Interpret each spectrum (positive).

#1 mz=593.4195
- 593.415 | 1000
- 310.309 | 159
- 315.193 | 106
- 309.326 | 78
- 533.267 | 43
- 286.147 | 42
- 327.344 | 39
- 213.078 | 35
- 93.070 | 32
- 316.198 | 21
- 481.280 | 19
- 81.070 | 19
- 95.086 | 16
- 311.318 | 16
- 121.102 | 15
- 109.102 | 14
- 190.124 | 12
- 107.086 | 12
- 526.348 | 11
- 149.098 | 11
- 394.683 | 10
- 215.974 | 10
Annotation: Fragments with one fitting formula: 121.102 C9H13+, 109.102 C8H13+, 107.086 C8H11+, 95.086 C7H11+, 93.070 C7H9+, 81.070 C6H9+. Observed at 364 s.

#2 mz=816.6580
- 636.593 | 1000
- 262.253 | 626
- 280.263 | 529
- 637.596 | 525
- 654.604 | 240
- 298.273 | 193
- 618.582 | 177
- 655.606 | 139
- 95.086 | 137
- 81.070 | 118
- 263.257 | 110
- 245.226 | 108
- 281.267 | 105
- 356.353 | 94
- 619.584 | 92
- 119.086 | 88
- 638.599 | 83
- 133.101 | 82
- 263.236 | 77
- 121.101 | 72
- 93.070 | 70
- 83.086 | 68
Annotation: Tentatively the lipid HexCer 40:1;O4 (C46H89NO10, [M+H]+). (p = 0.66). Observed at 365 s.
Peaks:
655.606 C44H79O3+ (loss of C2H11NO7)
654.604 C40H80NO5+ (loss of C6H10O5)
636.593 C40H78NO4+ (loss of C6H12O6)
619.584 C44H75O+ (loss of C2H15NO9)
618.582 C40H76NO3+ (loss of C6H14O7)
356.353 C22H46NO2+
298.273 C18H36NO2+
280.263 C18H34NO+
263.236 C18H31O+
262.253 C18H32N+
245.226 C18H29+
133.101 C10H13+
121.101 C9H13+
119.086 C9H11+
95.086 C7H11+
93.070 C7H9+
83.086 C6H11+
81.070 C6H9+

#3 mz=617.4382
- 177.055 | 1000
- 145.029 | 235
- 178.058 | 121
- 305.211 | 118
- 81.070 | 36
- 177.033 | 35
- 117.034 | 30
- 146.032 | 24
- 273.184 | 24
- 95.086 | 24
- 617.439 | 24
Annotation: Best ion formula, uncertain: C37H61O7+. (p = 0.60). Observed at 365 s.
Ranked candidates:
COc1cc(C=CC(=O)OCC2COC(=O)CCCCCCCCCCCCCCCCCCCCCCCO2)ccc1O as [M+H]+ 20%
COc1cc(C=CC(=O)OCCCCCCCCCCCCCCCCCCCCCCCC(=O)OCC(O)CO)ccc1O as [M+H-H2O]+ 6%
other 74%
Peaks:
617.439 C37H61O7+ (precursor)
305.211 C19H29O3+
177.055 C10H9O3+
145.029 C9H5O2+

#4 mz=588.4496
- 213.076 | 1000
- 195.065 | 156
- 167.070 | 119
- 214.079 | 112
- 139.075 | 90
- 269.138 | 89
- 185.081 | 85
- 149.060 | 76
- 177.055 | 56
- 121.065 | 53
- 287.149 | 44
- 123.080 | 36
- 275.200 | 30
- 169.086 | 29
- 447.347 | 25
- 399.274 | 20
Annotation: Likely formula C32H58O8 ([M+NH4]+, ion C32H62NO8+). (p = 0.88). Observed at 366 s.
Ranked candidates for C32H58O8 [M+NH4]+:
tris(2-ethylhexyl) 2-acetyloxypropane-1,2,3-tricarboxylate, CCCCC(CC)COC(=O)CC(CC(=O)OCC(CC)CCCC)(OC(C)=O)C(=O)OCC(CC)CCCC 27%
other 73%
Peaks:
287.149 C14H23O6+
269.138 C14H21O5+
213.076 C10H13O5+
195.065 C10H11O4+
185.081 C9H13O4+
177.055 C10H9O3+
167.070 C9H11O3+
149.060 C9H9O2+
139.075 C8H11O2+
121.065 C8H9O+

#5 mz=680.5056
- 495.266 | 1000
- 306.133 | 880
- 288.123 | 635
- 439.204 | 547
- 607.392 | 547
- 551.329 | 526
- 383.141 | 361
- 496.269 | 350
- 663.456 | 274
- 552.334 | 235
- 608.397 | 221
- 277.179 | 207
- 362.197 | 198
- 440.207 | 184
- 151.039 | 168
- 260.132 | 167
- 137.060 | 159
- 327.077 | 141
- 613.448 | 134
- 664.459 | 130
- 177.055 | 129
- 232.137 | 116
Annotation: Best ion formula, uncertain: C39H70NO8+. This scan alone may not settle the call. Some main peaks are unassigned, so the spectrum may be mixed. Observed at 366 s.

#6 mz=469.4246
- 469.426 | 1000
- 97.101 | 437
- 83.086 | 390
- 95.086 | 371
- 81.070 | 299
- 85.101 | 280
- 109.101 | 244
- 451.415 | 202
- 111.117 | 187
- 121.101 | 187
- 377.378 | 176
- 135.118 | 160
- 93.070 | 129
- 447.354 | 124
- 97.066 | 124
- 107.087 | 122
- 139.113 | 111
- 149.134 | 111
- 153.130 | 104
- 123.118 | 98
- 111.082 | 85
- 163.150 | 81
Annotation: Tentatively the lipid MG 26:1 (C29H56O4, [M+H]+). (p = 0.52). Observed at 367 s.
Peaks:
469.426 C29H57O4+ (precursor)
451.415 C29H55O3+ (loss of H2O)
377.378 C26H49O+ (loss of C3H8O3)
121.101 C9H13+
111.117 C8H15+
109.101 C8H13+
97.101 C7H13+
97.066 C6H9O+
95.086 C7H11+
93.070 C7H9+
85.101 C6H13+
83.086 C6H11+
81.070 C6H9+

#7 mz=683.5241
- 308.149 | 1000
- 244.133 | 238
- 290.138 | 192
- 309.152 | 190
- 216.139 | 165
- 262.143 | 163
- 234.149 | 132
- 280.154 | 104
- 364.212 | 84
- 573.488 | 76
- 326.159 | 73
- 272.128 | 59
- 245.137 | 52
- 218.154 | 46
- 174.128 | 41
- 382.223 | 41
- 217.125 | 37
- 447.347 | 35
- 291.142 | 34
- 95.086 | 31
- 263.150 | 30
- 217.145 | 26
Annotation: Best ion formula, uncertain: C38H71N2O8+. (p = 0.58). Observed at 367 s.
Peaks:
573.488 C37H65O4+ (loss of CH6N2O4)
382.223 C20H32NO6+
364.212 C20H30NO5+
326.159 C16H24NO6+
308.149 C16H22NO5+
290.138 C16H20NO4+
280.154 C15H22NO4+
272.128 C16H18NO3+
262.143 C15H20NO3+
244.133 C15H18NO2+
234.149 C14H20NO2+
218.154 C14H20NO+
216.139 C14H18NO+
174.128 C12H16N+

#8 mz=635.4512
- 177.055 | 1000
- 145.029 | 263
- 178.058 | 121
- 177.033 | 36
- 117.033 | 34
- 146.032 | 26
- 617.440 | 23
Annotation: [M+H]+ of C37H62O8; a weak lead is COc1cc(C=CC(=O)OCCCCCCCCCCCCCCCCCCCCCCCC(=O)OCC(O)CO)ccc1O or something close to it. Likely class: Cinnamic acids and derivatives. (p = 0.52). Observed at 368 s.
Ranked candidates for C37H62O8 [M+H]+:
COc1cc(C=CC(=O)OCCCCCCCCCCCCCCCCCCCCCCCC(=O)OCC(O)CO)ccc1O 24%
COc1cc(C=CC(=O)OCC(O)COC(=O)CCCCCCCCCCCCCCCCCCCCCCCO)ccc1O (in silico) 3%
other 73%
Peaks:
177.055 C10H9O3+
145.029 C9H5O2+

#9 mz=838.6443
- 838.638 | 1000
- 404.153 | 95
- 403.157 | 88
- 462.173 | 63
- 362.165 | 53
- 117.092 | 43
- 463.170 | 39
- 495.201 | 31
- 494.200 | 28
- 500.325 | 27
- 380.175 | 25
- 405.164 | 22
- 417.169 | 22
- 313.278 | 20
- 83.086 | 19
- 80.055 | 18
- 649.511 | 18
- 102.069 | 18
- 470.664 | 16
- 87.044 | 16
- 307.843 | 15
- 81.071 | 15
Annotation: Best ion formula, uncertain: C46H89NNaO10+. Another ion of the same compound would help confirm this. Observed at 369 s.

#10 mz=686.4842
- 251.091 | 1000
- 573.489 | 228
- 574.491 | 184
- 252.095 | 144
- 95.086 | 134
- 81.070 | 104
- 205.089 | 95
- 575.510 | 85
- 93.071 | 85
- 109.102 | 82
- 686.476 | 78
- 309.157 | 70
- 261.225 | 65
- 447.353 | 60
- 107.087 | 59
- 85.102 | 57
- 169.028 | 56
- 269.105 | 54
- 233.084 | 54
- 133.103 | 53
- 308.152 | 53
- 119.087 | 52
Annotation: [M+H]+ of C38H69O8P; a weak lead is CCC=CCC=CCC=CCCCCCCCC(=O)OC(COC(=O)CCCCCCCCCCCCCCC)COP(=O)(O)OC or something close to it. What was isolated is the M+1 isotope of that ion. (p = 0.53). Observed at 370 s.

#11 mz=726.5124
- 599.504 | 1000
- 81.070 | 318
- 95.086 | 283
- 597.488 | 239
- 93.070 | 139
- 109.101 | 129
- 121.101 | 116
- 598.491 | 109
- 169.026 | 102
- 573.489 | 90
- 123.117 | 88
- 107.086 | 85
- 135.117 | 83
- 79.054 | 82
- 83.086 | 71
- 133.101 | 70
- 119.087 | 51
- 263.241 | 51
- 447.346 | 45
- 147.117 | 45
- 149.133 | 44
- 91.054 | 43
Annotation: Best ion formula, uncertain: C40H73NO8P+. (p = 0.68). Observed at 370 s.
Peaks:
599.504 C39H67O4+ (loss of CH6NO4P)
573.489 C37H65O4+ (loss of C3H8NO4P)
447.346 C28H47O4+
169.026 C4H10O5P+
149.133 C11H17+
147.117 C11H15+
135.117 C10H15+
133.101 C10H13+
123.117 C9H15+
121.101 C9H13+
109.101 C8H13+
107.086 C8H11+
95.086 C7H11+
93.070 C7H9+
91.054 C7H7+
83.086 C6H11+
81.070 C6H9+
79.054 C6H7+

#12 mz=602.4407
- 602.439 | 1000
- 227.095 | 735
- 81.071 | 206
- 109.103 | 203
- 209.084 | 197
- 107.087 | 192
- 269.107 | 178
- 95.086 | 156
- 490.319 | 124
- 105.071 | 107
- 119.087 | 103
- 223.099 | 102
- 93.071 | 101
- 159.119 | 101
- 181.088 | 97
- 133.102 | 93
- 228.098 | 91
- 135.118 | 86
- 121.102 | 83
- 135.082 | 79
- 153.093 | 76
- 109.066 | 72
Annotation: Best ion formula, uncertain: C36H60NO6+. Another ion of the same compound would help confirm this. (p = 0.65). Observed at 371 s.
Peaks:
602.439 C36H60NO6+ (precursor)
490.319 C28H44NO6+ (loss of C8H16)
227.095 C14H13NO2+•
223.099 C15H13NO+•
209.084 C14H11NO+•
121.102 C9H13+
109.066 C7H9O+
105.071 C8H9+
95.086 C7H11+
93.071 C7H9+
81.071 C6H9+

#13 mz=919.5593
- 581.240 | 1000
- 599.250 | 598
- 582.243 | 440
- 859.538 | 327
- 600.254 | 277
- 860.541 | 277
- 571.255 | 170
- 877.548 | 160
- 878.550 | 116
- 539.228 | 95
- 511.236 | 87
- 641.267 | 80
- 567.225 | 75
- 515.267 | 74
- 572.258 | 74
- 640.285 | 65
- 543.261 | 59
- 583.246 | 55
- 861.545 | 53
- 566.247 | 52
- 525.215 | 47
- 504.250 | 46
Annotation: Best ion formula, uncertain: C55H75N4O8+. This scan alone may not settle the call. (p = 0.69). Observed at 371 s.
Peaks:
878.550 C54H74N2O8+•
877.548 C53H73N4O7+ (loss of C2H2O)
860.541 C53H72N4O6+•
859.538 C53H71N4O6+ (loss of C2H4O2)
599.250 C33H35N4O7+
581.240 C33H33N4O6+
571.255 C32H35N4O6+
567.225 C32H31N4O6+
566.247 C30H36N3O8+
543.261 C31H35N4O5+
539.228 C31H31N4O5+
525.215 C30H29N4O5+
504.250 C29H34N3O5+

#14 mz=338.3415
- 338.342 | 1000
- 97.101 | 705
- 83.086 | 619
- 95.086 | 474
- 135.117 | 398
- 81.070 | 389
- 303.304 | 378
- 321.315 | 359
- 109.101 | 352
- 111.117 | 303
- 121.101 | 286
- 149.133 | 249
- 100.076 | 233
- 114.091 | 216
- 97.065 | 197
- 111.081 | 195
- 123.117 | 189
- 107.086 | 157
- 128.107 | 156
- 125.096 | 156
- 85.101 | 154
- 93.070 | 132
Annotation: Likely formula C22H43NO ([M+H]+, ion C22H44NO+). (p = 0.98). Observed at 371 s.
Peaks:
338.342 C22H44NO+ (precursor)
321.315 C22H41O+ (loss of NH3)
303.304 C22H39+ (loss of H2O + NH3)
149.133 C11H17+ (loss of C11H27NO)
135.117 C10H15+
128.107 C7H14NO+
125.096 C8H13O+
123.117 C9H15+
121.101 C9H13+
114.091 C6H12NO+
111.117 C8H15+
111.081 C7H11O+
109.101 C8H13+
107.086 C8H11+
100.076 C5H10NO+
97.101 C7H13+
97.065 C6H9O+
95.086 C7H11+
93.070 C7H9+
85.101 C6H13+
83.086 C6H11+
81.070 C6H9+

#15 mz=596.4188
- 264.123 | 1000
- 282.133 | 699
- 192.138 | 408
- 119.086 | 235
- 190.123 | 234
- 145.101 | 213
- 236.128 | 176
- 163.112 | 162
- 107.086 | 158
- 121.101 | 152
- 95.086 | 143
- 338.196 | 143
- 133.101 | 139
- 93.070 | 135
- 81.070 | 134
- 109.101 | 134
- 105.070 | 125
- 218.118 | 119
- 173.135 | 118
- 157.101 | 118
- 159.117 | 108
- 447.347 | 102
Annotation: Tentative formulas, best first: C33H58NO8+ (96% of fragment height). Fragments with one fitting formula: 159.117 C12H15+, 157.101 C12H13+, 145.101 C11H13+, 133.101 C10H13+, 121.101 C9H13+, 119.086 C9H11+, 109.101 C8H13+, 107.086 C8H11+, 105.070 C8H9+, 95.086 C7H11+, 93.070 C7H9+, 81.070 C6H9+. Observed at 372 s.

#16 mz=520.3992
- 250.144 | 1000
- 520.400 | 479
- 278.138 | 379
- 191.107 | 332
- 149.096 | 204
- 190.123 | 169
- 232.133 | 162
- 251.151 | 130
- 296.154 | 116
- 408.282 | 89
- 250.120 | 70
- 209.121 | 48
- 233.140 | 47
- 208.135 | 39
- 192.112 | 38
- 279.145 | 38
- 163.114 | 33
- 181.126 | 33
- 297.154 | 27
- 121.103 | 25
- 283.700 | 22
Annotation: Tentative formulas, best first: C31H54NO5+ (72% of fragment height). If C31H54NO5+: assigned ions: 278.138 C15H20NO4+, 250.144 C14H20NO3+, 232.133 C14H18NO2+, 191.107 C12H15O2+, 190.123 C12H16NO+, 149.096 C10H13O+. Observed at 375 s.

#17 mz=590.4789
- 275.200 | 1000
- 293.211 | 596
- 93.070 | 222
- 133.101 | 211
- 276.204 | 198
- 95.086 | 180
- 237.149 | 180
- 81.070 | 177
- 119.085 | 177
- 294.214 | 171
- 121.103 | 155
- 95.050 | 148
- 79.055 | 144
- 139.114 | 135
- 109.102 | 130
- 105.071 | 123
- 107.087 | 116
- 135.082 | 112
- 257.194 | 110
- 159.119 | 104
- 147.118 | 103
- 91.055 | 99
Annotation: Likely formula C36H60O5 ([M+NH4]+, ion C36H64NO5+). This scan alone may not settle the call. (p = 0.83). Observed at 376 s.
Peaks:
293.211 C18H29O3+
275.200 C18H27O2+
237.149 C14H21O3+
133.101 C10H13+
119.085 C9H11+
109.102 C8H13+
107.087 C8H11+
95.086 C7H11+
95.050 C6H7O+
93.070 C7H9+
91.055 C7H7+
81.070 C6H9+
79.055 C6H7+

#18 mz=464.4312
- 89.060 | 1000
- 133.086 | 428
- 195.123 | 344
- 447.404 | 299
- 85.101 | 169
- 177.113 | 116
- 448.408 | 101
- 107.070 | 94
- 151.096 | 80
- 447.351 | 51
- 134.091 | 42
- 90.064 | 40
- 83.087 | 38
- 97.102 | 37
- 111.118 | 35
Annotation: [M+NH4]+ of C26H54O5; a weak lead is 2-[2-[2-(2-octadecoxyethoxy)ethoxy]ethoxy]ethanol, CCCCCCCCCCCCCCCCCCOCCOCCOCCOCCO or something close to it. (p = 0.69). Observed at 376 s.
Ranked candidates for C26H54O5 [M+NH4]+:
2-[2-[2-(2-octadecoxyethoxy)ethoxy]ethoxy]ethanol, CCCCCCCCCCCCCCCCCCOCCOCCOCCOCCO 69%
other 31%
Peaks:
447.404 C26H55O5+ (loss of NH3)
195.123 C8H19O5+
151.096 C6H15O4+
107.070 C4H11O3+
85.101 C6H13+

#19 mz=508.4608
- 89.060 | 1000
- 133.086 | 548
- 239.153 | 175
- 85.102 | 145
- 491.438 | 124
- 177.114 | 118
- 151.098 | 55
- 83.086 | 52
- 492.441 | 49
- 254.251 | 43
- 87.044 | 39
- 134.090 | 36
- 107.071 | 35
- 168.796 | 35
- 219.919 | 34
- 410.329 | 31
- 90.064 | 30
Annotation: [M+NH4]+ of C28H58O6; a weak lead is 2-[2-[2-[2-(2-octadecoxyethoxy)ethoxy]ethoxy]ethoxy]ethanol, CCCCCCCCCCCCCCCCCCOCCOCCOCCOCCOCCO or something close to it. (p = 0.59). Observed at 376 s.
Ranked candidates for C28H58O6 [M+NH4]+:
2-[2-[2-[2-(2-octadecoxyethoxy)ethoxy]ethoxy]ethoxy]ethanol, CCCCCCCCCCCCCCCCCCOCCOCCOCCOCCOCCO 59%
other 41%
Peaks:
85.102 C6H13+
83.086 C6H11+

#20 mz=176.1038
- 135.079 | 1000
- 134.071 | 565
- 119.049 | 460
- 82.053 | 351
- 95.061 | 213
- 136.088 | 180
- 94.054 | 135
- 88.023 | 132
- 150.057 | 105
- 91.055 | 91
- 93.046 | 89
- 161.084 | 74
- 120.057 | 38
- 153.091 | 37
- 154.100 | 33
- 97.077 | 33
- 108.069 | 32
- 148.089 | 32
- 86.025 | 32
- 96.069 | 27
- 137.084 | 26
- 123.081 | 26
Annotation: Not annotated. Observed at 377 s.

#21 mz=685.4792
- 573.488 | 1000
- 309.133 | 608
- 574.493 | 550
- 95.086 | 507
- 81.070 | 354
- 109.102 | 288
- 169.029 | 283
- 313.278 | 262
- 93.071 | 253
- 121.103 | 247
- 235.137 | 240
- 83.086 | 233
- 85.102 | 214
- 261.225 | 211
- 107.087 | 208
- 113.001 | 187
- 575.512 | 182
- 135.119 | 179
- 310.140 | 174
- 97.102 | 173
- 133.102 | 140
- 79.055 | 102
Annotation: Likely CCC=CCC=CCC=CCCCCCCCC(=O)OC(COC(=O)CCCCCCCCCCCCCCC)COP(=O)(O)OC or a close isomer (C38H69O8P, [M+H]+). (p = 0.87). Observed at 377 s.
Ranked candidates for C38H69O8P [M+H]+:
CCC=CCC=CCC=CCCCCCCCC(=O)OC(COC(=O)CCCCCCCCCCCCCCC)COP(=O)(O)OC 50%
CCC=CCC=CCC=CCCCCCCCC(=O)OCC(COP(=O)(O)OC)OC(=O)CCCCCCCCCCCCCCC (in silico) 3%
other 47%
Peaks:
574.493 C37H66O4+•
573.488 C37H65O4+ (loss of CH5O4P)
133.102 C10H13+
97.102 C7H13+
95.086 C7H11+
93.071 C7H9+
83.086 C6H11+
81.070 C6H9+
79.055 C6H7+

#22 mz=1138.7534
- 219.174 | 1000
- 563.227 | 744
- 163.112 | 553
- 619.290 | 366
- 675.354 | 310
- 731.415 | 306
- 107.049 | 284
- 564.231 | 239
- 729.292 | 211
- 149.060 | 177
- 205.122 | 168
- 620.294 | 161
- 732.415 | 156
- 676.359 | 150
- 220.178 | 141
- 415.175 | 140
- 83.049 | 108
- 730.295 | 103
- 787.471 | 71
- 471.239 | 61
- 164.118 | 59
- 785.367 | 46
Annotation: Best ion formula, uncertain: C69H104NO12+. (p = 0.55). Observed at 378 s.
Ranked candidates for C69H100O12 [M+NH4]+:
CC(C)(C)c1cc(CCC(=O)OC(OC(=O)CCc2cc(C(C)(C)C)c(O)c(C(C)(C)C)c2)(OC(=O)CCc2cc(C(C)(C)C)c(O)c(C(C)(C)C)c2)OC(=O)CCc2cc(C(C)(C)C)c(O)c(C(C)(C)C)c2)cc(C(C)(C)C)c1O 11%
CC(C)(C)c1cc(CCC(=O)OCC(COC(=O)CCc2cc(C(C)(C)C)c(O)c(C(C)(C)C)c2)(COC(=O)CCc2cc(C(C)(C)C)c(O)c(C(C)(C)C)c2)COC(=O)CCc2cc(C(C)(C)C)c(O)c(C(C)(C)C)c2)ccc1O 9%
other 80%
Peaks:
732.415 C43H58NO9+
731.415 C44H59O9+
729.292 C41H45O12+
675.354 C40H51O9+
471.239 C27H35O7+
415.175 C23H27O7+
219.174 C15H23O+
205.122 C13H17O2+
163.112 C11H15O+
149.060 C9H9O2+
107.049 C7H7O+
83.049 C5H7O+

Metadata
Species: Zea mays
Acquired on: Q-Exactive
Preparation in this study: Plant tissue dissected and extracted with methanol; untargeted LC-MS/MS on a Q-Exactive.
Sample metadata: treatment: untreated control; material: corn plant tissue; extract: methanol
Data set: Corn-Bacillus Interaction V
Repository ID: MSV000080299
